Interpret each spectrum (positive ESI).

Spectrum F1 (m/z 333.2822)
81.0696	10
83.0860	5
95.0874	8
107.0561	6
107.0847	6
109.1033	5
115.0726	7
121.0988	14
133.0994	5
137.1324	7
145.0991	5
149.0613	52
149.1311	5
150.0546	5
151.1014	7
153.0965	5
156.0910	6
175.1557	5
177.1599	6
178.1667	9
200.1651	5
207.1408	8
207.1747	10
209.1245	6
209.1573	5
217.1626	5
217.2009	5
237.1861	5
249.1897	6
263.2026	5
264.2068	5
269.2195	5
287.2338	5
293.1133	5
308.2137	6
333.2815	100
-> The ion is C22H37O2+. A better scan would help confirm this. tR 452 s.

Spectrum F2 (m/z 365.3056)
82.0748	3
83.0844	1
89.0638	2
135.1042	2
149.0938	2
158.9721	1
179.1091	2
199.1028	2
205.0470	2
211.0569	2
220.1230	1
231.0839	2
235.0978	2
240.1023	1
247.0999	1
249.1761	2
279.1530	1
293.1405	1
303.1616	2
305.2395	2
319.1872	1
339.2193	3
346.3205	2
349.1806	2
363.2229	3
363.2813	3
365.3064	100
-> Ion formula probably C23H41O3+. A better scan would help confirm this. tR 452 s.

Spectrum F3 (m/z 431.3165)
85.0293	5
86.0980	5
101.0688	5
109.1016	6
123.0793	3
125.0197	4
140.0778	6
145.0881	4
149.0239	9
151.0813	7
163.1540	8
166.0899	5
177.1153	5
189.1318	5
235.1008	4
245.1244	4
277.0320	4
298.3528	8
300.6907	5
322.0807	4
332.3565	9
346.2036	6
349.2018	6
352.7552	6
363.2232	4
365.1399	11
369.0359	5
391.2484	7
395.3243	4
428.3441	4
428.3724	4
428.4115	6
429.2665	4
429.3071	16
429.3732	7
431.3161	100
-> Fragments with one fitting formula: 109.1016 C8H13+, 85.0293 C4H5O2+. tR 449 s.

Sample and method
Organism or sample type: Homo sapiens
Instrument: impact
Run details: material: feces; extract: ethanol-water (9:1); method: C18 reverse phase, ESI positive, Maxis Impact HD; clinical group: healthy; time: day 6
Project: Malawi Legume Study
